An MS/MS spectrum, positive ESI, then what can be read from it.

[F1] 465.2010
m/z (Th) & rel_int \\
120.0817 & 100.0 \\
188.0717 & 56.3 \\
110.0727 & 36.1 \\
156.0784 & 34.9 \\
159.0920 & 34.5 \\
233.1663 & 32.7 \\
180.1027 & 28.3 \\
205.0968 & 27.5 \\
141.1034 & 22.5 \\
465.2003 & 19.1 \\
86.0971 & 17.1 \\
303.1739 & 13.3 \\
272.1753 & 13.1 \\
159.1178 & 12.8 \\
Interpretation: C24H30N2NaO6+; most likely C24H30N2O6 as [M+Na]+. No structure assigned. Likely class: Cinnamic acids and derivatives. Another ion of the same compound would help confirm this. RT 3.9 min.
Peak assignments: 465.2003 = precursor; 303.1739 = C20H24NaO+ (loss of C4H6N2O5); 233.1663 = C14H21N2O+; 205.0968 = C9H14N2NaO2+; 188.0717 = C11H10NO2+; 180.1027 = C10H14NO2+; 159.1178 = C12H15+; 159.0920 = C10H11N2+; 156.0784 = C9H11NNa+; 141.1034 = C7H13N2O+; 120.0817 = C8H10N+; 86.0971 = C5H12N+

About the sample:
Sample origin: Mus musculus
Acquired on: maXis
Health: unhealthy (Salmonella infected)
Time: day 15
Treatment: Salmonella infection
Extract: 50% methanol
Material: feces
Method: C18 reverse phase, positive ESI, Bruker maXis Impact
Sex: female
Title: SEED - Mouse Fecal Samples
Tags: mouse, fecal, CMI, SEED
Accession: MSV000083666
